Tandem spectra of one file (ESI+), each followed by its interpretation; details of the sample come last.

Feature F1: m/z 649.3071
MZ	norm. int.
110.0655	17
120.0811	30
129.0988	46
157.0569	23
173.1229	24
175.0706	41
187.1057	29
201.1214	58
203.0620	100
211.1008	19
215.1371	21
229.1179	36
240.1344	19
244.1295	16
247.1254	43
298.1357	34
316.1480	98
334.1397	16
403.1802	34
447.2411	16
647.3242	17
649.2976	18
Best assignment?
Fragments with one fitting formula: 120.0811 C8H10N+. No formula scored well. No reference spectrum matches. Eluted at 179 s.

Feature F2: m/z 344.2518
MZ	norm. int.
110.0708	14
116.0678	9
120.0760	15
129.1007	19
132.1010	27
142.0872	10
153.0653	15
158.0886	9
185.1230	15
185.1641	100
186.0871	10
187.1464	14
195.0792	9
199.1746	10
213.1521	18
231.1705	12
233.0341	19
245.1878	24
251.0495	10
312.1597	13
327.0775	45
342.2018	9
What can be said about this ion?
Tentative composition C17H34N3O4+. A better scan would help confirm this. Eluted at 184 s.
Candidates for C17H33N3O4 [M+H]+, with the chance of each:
- Leu-Val-Ile, CCC(C)C(NC(=O)C(NC(=O)C(N)CC(C)C)C(C)C)C(=O)O, p=11%
- Ile-Val-Ile, CCC(C)C(N)C(=O)NC(C(=O)NC(C(=O)O)C(C)CC)C(C)C, p=8%
- Ile-Val-Leu, CCC(C)C(N)C(=O)NC(C(=O)NC(CC(C)C)C(=O)O)C(C)C, p=6%
- Leu-Val-Leu, CC(C)CC(N)C(=O)NC(C(=O)NC(CC(C)C)C(=O)O)C(C)C, p=5%
- Val-Ile-Ile, CCC(C)C(NC(=O)C(NC(=O)C(N)C(C)C)C(C)CC)C(=O)O, p=4%
- something else, p=66%
Peaks:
- m/z 231.1705 C11H23N2O3+
- m/z 187.1464 C14H19+
- m/z 186.0871 C7H12N3O3+
- m/z 185.1641 C10H21N2O+
- m/z 153.0653 C7H9N2O2+
- m/z 132.1010 C6H14NO2+
- m/z 129.1007 C6H13N2O+
- m/z 120.0760 C3H10N3O2+
- m/z 110.0708 C5H8N3+

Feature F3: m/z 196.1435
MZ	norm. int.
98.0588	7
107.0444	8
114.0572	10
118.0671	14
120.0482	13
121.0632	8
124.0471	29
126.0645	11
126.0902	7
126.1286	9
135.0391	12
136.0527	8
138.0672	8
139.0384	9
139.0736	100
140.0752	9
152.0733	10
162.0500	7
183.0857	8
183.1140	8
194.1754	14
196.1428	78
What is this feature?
C10H18N3O+; most likely C10H17N3O as [M+H]+. No structure assigned. A better scan would help confirm this. Eluted at 206 s.
Candidates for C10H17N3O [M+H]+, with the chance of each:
- CCCCCC=C1C(=O)NC(=N)N1C (in silico), p=14%
- 4-[[methyl(pentyl)amino]methylidene]-1H-imidazol-5-one, CCCCCN(C)C=C1N=CNC1=O, p=5%
- 2-amino-4-methyl-5-(3-methylbutyl)-1H-pyrimidin-6-one, Cc1nc(N)[nH]c(=O)c1CCC(C)C, p=3%
- something else, p=78%
Peaks:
- m/z 196.1428 C10H18N3O+ precursor
- m/z 126.0902 C7H12NO+ loss of C3H6N2
- m/z 126.0645 C5H8N3O+ loss of C5H10
- m/z 121.0632 C8H9O+ loss of C2H9N3
- m/z 98.0588 C5H8NO+ loss of C5H10N2

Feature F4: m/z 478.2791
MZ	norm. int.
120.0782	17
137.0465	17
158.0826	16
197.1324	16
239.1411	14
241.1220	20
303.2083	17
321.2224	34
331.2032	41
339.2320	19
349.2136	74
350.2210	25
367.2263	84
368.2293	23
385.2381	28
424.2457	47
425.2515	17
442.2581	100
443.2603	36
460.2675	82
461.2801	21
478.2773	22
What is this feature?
Precursor loses H2O to 460.2675, 2 H2O to 442.2581, 3 H2O to 424.2457. Tentative formulas, best first: C26H40NO7+, score 0.89. Top candidate: [M+H]+ of C26H39NO7. Under C26H40NO7+: main product ions: 460.2675 C26H38NO6+, 442.2581 C26H36NO5+, 424.2457 C26H34NO4+, 385.2381 C24H33O4+, 367.2263 C24H31O3+, 349.2136 C24H29O2+, 339.2320 C23H31O2+, 331.2032 C24H27O+, 321.2224 C23H29O+, 303.2083 C23H27+, 241.1220 C16H17O2+, 239.1411 C17H19O+, 197.1324 C15H17+. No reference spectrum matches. Eluted at 220 s.

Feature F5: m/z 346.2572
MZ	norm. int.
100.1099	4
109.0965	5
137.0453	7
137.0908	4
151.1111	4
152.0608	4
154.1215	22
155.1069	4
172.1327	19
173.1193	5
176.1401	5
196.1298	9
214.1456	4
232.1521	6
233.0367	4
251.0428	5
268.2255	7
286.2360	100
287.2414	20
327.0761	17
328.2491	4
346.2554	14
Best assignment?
Precursor loses C2H4O2 to 286.2360. Tentative formulas, best first: C18H36NO5+, score 0.87. Top candidate: [M+H]+ of C18H35NO5. Under C18H36NO5+: main product ions: 328.2491 C18H34NO4+, 286.2360 C16H32NO3+, 268.2255 C16H30NO2+, 232.1521 C11H22NO4+, 172.1327 C9H18NO2+, 155.1069 C9H15O2+, 154.1215 C9H16NO+, 151.1111 C10H15O+. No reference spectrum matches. Eluted at 234 s.

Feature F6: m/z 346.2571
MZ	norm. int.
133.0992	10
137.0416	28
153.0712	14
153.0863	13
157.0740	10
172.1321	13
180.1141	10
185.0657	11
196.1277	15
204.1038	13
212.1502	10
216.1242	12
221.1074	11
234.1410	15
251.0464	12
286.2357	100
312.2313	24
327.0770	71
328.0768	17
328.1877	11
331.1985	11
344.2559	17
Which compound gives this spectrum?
Precursor loses C2H4O2 to 286.2357. No formula scored well. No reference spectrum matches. Eluted at 237 s.

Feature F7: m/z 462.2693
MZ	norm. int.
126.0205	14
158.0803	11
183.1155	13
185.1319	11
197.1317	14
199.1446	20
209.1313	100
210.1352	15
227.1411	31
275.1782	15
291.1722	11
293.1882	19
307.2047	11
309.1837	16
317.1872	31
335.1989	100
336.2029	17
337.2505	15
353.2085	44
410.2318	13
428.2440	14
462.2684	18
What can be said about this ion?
Tentative composition C26H40NO4S+. A better scan would help confirm this. Eluted at 251 s.
Peaks:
- m/z 462.2684 C26H40NO4S+ precursor
- m/z 410.2318 C22H36NO4S+ loss of C4H4
- m/z 353.2085 C23H29O3+
- m/z 337.2505 C24H33O+
- m/z 335.1989 C23H27O2+
- m/z 317.1872 C23H25O+
- m/z 293.1882 C21H25O+
- m/z 227.1411 C16H19O+
- m/z 209.1313 C16H17+
- m/z 197.1317 C15H17+
- m/z 185.1319 C14H17+
- m/z 183.1155 C14H15+
- m/z 158.0803 C7H12NO3+
- m/z 126.0205 C2H8NO3S+

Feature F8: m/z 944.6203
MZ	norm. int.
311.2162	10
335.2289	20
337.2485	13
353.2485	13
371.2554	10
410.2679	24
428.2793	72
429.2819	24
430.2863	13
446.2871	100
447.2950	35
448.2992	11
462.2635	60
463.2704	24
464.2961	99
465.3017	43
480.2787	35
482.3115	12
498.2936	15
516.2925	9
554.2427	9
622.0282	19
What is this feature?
C52H86N3O12+; most likely C26H41NO6 as [2M+NH4]+. No structure assigned. Another ion of the same compound would help confirm this. Eluted at 259 s.
Peaks:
- m/z 410.2679 C26H36NO3+
- m/z 311.2162 C13H31N2O6+

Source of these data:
Source given for the study: animalia
Instrument: maXis
Preparation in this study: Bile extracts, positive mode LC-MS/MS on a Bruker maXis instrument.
Method: positive mode LC-MS/MS, maXis
Material: bile
Study: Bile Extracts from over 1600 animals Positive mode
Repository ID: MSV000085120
